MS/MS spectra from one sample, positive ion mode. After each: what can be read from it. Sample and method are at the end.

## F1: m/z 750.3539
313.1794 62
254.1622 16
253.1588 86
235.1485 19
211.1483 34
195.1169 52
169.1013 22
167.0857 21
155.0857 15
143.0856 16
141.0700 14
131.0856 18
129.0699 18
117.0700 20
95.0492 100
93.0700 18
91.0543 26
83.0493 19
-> Ion C34H56NO17+, likely [M+NH4]+ of C34H52O17; structure open. Estimated probability 0.75. tR 3.5 min.
Fragment ions: 83.0493 C5H7O+; 91.0543 C7H7+; 93.0700 C7H9+; 95.0492 C6H7O+; 117.0700 C9H9+; 129.0699 C10H9+; 131.0856 C10H11+; 141.0700 C11H9+; 143.0856 C11H11+; 155.0857 C12H11+; 167.0857 C13H11+; 169.1013 C13H13+; 195.1169 C15H15+; 211.1483 C16H19+; 235.1485 C18H19+; 253.1588 C18H21O+; 313.1794 C20H25O3+

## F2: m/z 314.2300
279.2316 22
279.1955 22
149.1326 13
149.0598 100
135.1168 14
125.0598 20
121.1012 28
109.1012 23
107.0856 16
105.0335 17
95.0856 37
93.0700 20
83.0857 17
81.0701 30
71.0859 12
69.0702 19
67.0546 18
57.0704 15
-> Ion C17H32NO4+, likely [M+NH4]+ of C17H28O4; structure open. Estimated probability 0.81. tR 3.5 min.
Fragment ions: 57.0704 C4H9+; 67.0546 C5H7+; 69.0702 C5H9+; 71.0859 C5H11+; 81.0701 C6H9+; 83.0857 C6H11+; 93.0700 C7H9+; 95.0856 C7H11+; 105.0335 C7H5O+; 107.0856 C8H11+; 109.1012 C8H13+; 121.1012 C9H13+; 125.0598 C7H9O2+; 135.1168 C10H15+; 149.0598 C9H9O2+; 149.1326 C11H17+; 279.1955 C17H27O3+

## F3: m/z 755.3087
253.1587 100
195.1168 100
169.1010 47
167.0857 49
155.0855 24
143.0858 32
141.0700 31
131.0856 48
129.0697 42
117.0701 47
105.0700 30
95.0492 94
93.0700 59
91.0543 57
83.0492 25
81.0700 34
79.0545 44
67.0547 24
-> Ion formula probably C34H52NaO17+. Another ion of the same compound would help confirm this. Estimated probability 0.73. tR 3.5 min.
Fragment ions: 67.0547 C5H7+; 79.0545 C6H7+; 81.0700 C6H9+; 83.0492 C5H7O+; 91.0543 C7H7+; 93.0700 C7H9+; 95.0492 C6H7O+; 105.0700 C8H9+; 117.0701 C9H9+; 129.0697 C10H9+; 131.0856 C10H11+; 141.0700 C11H9+; 143.0858 C11H11+; 155.0855 C12H11+; 167.0857 C13H11+; 169.1010 C13H13+; 195.1168 C15H15+; 253.1587 C18H21O+

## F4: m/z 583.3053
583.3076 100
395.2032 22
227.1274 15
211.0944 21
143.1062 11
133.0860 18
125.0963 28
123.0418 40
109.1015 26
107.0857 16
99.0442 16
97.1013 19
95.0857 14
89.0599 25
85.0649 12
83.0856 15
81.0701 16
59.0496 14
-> Ion formula probably C28H48NaO11+. tR 3.5 min.
Fragment ions: 59.0496 C3H7O+; 81.0701 C6H9+; 83.0856 C6H11+; 85.0649 C5H9O+; 89.0599 C4H9O2+; 95.0857 C7H11+; 97.1013 C7H13+; 99.0442 C5H7O2+; 107.0857 C8H11+; 109.1015 C8H13+; 123.0418 C5H8NaO2+; 125.0963 C8H13O+; 133.0860 C6H13O3+; 143.1062 C8H15O2+; 211.0944 C9H16NaO4+; 395.2032 C19H32NaO7+; 583.3076 C28H48NaO11+ precursor

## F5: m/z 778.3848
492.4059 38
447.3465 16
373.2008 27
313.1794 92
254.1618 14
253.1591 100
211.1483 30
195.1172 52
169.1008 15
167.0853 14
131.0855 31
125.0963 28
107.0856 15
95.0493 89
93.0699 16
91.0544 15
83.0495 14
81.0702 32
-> Small ions: 131.0855 C10H11+, 107.0856 C8H11+, 93.0699 C7H9+, 91.0544 C7H7+, 81.0702 C6H9+. tR 3.5 min.

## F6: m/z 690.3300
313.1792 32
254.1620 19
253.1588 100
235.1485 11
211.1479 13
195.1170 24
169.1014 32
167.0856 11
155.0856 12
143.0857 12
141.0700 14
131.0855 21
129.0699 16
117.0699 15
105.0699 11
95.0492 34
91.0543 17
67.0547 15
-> Ion C32H52NO15+, likely [M+NH4]+ of C32H48O15; structure open. Estimated probability 0.82. tR 3.5 min.
Fragment ions: 67.0547 C5H7+; 91.0543 C7H7+; 95.0492 C6H7O+; 105.0699 C8H9+; 117.0699 C9H9+; 129.0699 C10H9+; 131.0855 C10H11+; 141.0700 C11H9+; 143.0857 C11H11+; 155.0856 C12H11+; 167.0856 C13H11+; 169.1014 C13H13+; 195.1170 C15H15+; 211.1479 C16H19+; 235.1485 C18H19+; 253.1588 C18H21O+; 313.1792 C20H25O3+

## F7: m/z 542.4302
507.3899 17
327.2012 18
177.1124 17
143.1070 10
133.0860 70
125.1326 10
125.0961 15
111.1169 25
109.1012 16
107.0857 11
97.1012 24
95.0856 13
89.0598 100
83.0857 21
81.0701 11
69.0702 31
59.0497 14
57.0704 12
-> Ion C27H60NO9+, likely [M+NH4]+ of C27H56O9; structure open. Likely class: Organooxygen compounds. Estimated probability 0.95. tR 3.5 min.
Possible structures for C27H56O9 [M+NH4]+ (probability): CCCCCCCCCCCC(O)COCCOCCOCCOCCOCCOCCOCCO (in silico), p=0.09; CCCCCCCCCCCCOCOCCOCCOCCOCCOCCOCCOCCO, p=0.05; something else, p=0.86
Fragment ions: 57.0704 C4H9+; 59.0497 C3H7O+; 69.0702 C5H9+; 81.0701 C6H9+; 83.0857 C6H11+; 89.0598 C4H9O2+; 95.0856 C7H11+; 97.1012 C7H13+; 107.0857 C8H11+; 109.1012 C8H13+; 111.1169 C8H15+; 125.0961 C8H13O+; 125.1326 C9H17+; 133.0860 C6H13O3+; 143.1070 C8H15O2+; 177.1124 C8H17O4+; 327.2012 C14H31O8+; 507.3899 C27H55O8+

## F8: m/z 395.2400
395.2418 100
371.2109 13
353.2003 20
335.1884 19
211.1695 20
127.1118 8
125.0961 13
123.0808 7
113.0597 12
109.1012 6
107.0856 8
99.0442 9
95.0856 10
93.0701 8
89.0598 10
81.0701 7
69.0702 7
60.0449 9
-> Small ions: 109.1012 C8H13+, 107.0856 C8H11+, 95.0856 C7H11+, 93.0701 C7H9+, 89.0598 C4H9O2+, 81.0701 C6H9+, 69.0702 C5H9+, 60.0449 C2H6NO+. Commonly read as 89.0598 (polyethylene glycol unit), though other structures fit. tR 3.5 min.

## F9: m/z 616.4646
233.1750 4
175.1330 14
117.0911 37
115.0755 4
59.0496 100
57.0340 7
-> [M+NH4]+ of C30H62O11, probably PPG (10), CC(O)COC(C)COC(C)COC(C)COC(C)COC(C)COC(C)COC(C)COC(C)COC(C)CO. Likely class: Organooxygen compounds. Estimated probability 0.81. tR 3.5 min.
Possible structures for C30H62O11 [M+NH4]+ (probability): PPG (10), CC(O)COC(C)COC(C)COC(C)COC(C)COC(C)COC(C)COC(C)COC(C)COC(C)CO, p=0.81; CC(O)COC(C)COC(C)COC(C)COC(C)COCC(C)OCC(C)OCC(C)OCC(C)OCC(C)O, p=0.06; something else, p=0.13
Fragment ions: 57.0340 C3H5O+; 59.0496 C3H7O+; 115.0755 C6H11O2+; 117.0911 C6H13O2+; 175.1330 C9H19O3+; 233.1750 C12H25O4+

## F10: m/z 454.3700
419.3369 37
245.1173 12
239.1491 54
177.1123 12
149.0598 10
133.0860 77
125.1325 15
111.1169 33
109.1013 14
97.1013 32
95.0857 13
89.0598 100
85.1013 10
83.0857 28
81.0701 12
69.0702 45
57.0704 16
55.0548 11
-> Ion C23H52NO7+, likely [M+NH4]+ of C23H48O7; structure open. This scan alone may not settle the call. Estimated probability 0.74. tR 3.5 min.
Fragment ions: 55.0548 C4H7+; 57.0704 C4H9+; 69.0702 C5H9+; 81.0701 C6H9+; 83.0857 C6H11+; 85.1013 C6H13+; 89.0598 C4H9O2+; 95.0857 C7H11+; 97.1013 C7H13+; 109.1013 C8H13+; 111.1169 C8H15+; 125.1325 C9H17+; 133.0860 C6H13O3+; 149.0598 C9H9O2+; 177.1123 C8H17O4+; 239.1491 C10H23O6+; 419.3369 C23H47O6+

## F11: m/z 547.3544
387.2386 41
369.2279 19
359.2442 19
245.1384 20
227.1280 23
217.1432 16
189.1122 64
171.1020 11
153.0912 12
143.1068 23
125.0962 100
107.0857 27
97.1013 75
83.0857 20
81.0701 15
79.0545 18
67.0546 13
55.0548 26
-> Small ions: 107.0857 C8H11+, 97.1013 C7H13+, 83.0857 C6H11+, 81.0701 C6H9+, 79.0545 C6H7+, 67.0546 C5H7+, 55.0548 C4H7+. Ranked ion formulas (unconfirmed): C34H47N2O4+ (96% of fragment height). tR 3.5 min.

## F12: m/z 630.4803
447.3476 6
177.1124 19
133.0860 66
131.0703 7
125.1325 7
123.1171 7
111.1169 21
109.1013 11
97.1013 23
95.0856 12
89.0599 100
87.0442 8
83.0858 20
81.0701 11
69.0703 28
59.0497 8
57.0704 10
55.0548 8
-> Tentatively CCCCCCCCCCCOCCOCCOCCOCCOCCOCCOCCOCCOCCOCCO or a related isomer (C31H64O11, [M+NH4]+). Estimated probability 0.52. tR 3.5 min.
Possible structures for C31H64O11 [M+NH4]+ (probability): CCCCCCCCCCCC(O)COCCOCCOCCOCCOCCOCCOCCOCCOCCO (in silico), p=0.07; CCCCCCCCCCCOCCOCCOCCOCCOCCOCCOCCOCCOCCOCCO, p=0.03; something else, p=0.90
Fragment ions: 55.0548 C4H7+; 57.0704 C4H9+; 59.0497 C3H7O+; 69.0703 C5H9+; 81.0701 C6H9+; 83.0858 C6H11+; 87.0442 C4H7O2+; 89.0599 C4H9O2+; 95.0856 C7H11+; 97.1013 C7H13+; 109.1013 C8H13+; 111.1169 C8H15+; 123.1171 C9H15+; 125.1325 C9H17+; 131.0703 C6H11O3+; 133.0860 C6H13O3+; 177.1124 C8H17O4+

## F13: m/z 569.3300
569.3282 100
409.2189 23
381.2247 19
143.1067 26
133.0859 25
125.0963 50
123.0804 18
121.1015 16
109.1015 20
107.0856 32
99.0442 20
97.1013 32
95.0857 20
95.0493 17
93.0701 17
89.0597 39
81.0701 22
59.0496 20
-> Ion C28H50NaO10+, likely [M+Na]+ of C28H50O10; structure open. Another ion of the same compound would help confirm this. Estimated probability 0.86. tR 3.5 min.
Fragment ions: 59.0496 C3H7O+; 81.0701 C6H9+; 89.0597 C4H9O2+; 93.0701 C7H9+; 95.0493 C6H7O+; 95.0857 C7H11+; 97.1013 C7H13+; 99.0442 C5H7O2+; 107.0856 C8H11+; 109.1015 C8H13+; 121.1015 C9H13+; 123.0804 C8H11O+; 125.0963 C8H13O+; 133.0859 C6H13O3+; 143.1067 C8H15O2+; 409.2189 C20H34NaO7+; 569.3282 C28H50NaO10+ precursor

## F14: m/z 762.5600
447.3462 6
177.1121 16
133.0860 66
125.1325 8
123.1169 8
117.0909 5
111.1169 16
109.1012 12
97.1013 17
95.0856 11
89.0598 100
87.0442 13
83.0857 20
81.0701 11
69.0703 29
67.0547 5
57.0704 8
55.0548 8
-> Ion formula probably C37H80NO14+. Estimated probability 0.67. tR 3.5 min.
Fragment ions: 55.0548 C4H7+; 57.0704 C4H9+; 67.0547 C5H7+; 69.0703 C5H9+; 81.0701 C6H9+; 83.0857 C6H11+; 87.0442 C4H7O2+; 89.0598 C4H9O2+; 95.0856 C7H11+; 97.1013 C7H13+; 109.1012 C8H13+; 111.1169 C8H15+; 117.0909 C6H13O2+; 123.1169 C9H15+; 125.1325 C9H17+; 133.0860 C6H13O3+; 177.1121 C8H17O4+

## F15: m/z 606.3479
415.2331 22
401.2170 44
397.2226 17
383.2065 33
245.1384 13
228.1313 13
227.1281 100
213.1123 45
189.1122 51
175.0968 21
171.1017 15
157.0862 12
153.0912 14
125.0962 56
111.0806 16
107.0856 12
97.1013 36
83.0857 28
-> Ion formula probably C29H52NO12+. tR 3.5 min.
Fragment ions: 83.0857 C6H11+; 97.1013 C7H13+; 107.0856 C8H11+; 111.0806 C7H11O+; 125.0962 C8H13O+; 153.0912 C9H13O2+; 157.0862 C8H13O3+; 171.1017 C9H15O3+; 175.0968 C8H15O4+; 189.1122 C9H17O4+; 213.1123 C11H17O4+; 227.1281 C12H19O4+; 245.1384 C12H21O5+; 383.2065 C20H31O7+; 397.2226 C21H33O7+; 401.2170 C20H33O8+; 415.2331 C21H35O8+

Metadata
Source: Homo sapiens
Mass spectrometer: Q Exactive
Study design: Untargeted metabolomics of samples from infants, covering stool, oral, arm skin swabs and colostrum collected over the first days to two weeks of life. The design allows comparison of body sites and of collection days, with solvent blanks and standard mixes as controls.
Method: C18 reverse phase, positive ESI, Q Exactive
Material: oral cavity swab
Extract: ethanol-water (9:1)
Repository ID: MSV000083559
